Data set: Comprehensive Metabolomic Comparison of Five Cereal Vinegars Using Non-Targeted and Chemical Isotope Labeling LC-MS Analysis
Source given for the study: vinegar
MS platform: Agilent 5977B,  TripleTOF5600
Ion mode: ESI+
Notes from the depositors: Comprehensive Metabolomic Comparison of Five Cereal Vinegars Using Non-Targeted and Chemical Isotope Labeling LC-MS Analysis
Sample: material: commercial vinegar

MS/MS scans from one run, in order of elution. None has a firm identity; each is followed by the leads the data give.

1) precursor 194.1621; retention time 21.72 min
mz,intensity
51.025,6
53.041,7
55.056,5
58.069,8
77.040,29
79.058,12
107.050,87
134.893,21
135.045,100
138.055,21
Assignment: Small ions: 55.056 C4H7+. No formula scored well. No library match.

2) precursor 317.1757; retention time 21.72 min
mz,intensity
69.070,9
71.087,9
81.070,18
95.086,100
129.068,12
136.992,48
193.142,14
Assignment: Small ions: 95.086 C7H11+, 81.070 C6H9+, 71.087 C5H11+, 69.070 C5H9+. Ranked ion formulas (unconfirmed): C14H30NaO4S+, score 0.12. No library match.

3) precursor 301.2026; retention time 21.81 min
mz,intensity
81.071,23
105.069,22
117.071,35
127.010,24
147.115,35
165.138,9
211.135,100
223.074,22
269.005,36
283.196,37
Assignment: Small ions: 81.071 C6H9+. No formula scored well. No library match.

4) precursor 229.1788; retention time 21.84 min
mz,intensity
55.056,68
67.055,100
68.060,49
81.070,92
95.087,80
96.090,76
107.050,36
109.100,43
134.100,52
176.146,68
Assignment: Small ions: 81.070 C6H9+, 67.055 C5H7+. Ranked ion formulas (unconfirmed): C13H25O3+, score 0.26. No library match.

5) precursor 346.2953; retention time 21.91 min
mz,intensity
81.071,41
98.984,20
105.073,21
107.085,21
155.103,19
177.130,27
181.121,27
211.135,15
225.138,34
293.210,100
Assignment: Small ions: 81.071 C6H9+. No formula scored well. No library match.

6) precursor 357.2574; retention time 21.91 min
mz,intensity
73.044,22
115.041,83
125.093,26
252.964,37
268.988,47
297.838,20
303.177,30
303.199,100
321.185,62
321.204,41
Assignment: No formula scored well. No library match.

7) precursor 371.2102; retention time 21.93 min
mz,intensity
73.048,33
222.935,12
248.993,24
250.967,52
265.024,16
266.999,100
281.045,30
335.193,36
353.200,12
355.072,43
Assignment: Likely siloxane background ion.

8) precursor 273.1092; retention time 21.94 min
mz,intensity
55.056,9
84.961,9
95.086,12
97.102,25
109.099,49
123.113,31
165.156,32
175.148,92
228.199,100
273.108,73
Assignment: Ion formula C14H18NaO4+; adduct and structure open. This ion alone may not settle the call.

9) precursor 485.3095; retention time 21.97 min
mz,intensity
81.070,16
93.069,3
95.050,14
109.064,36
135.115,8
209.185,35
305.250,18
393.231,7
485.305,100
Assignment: Precursor loses C6H12O6 to 305.250. Small ions: 81.070 C6H9+. No formula scored well. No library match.

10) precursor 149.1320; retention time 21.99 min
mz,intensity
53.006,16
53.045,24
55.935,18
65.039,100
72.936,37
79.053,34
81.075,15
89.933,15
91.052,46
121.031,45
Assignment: Best ion formula, uncertain: C11H17+. Some main peaks are unassigned, so the spectrum may be mixed.

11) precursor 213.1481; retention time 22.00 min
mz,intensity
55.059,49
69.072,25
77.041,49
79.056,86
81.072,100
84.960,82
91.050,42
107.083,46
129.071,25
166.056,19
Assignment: Best ion formula, uncertain: C12H21O3+. Some main peaks are unassigned, so the spectrum may be mixed.

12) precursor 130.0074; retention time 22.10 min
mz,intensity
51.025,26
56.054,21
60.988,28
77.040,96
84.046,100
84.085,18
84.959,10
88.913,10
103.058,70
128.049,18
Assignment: No formula scored well. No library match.

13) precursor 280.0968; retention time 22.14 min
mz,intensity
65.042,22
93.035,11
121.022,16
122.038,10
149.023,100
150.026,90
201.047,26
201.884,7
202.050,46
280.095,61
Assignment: Best ion formula, uncertain: C17H14NO3+.

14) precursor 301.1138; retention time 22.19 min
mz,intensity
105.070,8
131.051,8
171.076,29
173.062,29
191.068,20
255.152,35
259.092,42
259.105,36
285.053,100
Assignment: Precursor loses C2H2O to 259.105. Small ions: 105.070 C8H9+. No formula scored well. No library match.

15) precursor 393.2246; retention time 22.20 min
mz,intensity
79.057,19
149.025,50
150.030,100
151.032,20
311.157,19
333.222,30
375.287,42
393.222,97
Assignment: Best ion formula, uncertain: C20H34NaO6+. This spectrum alone may not be enough to confirm it.
Annotated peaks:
149.025 C8H5O3+
393.222 C20H34NaO6+ (precursor)
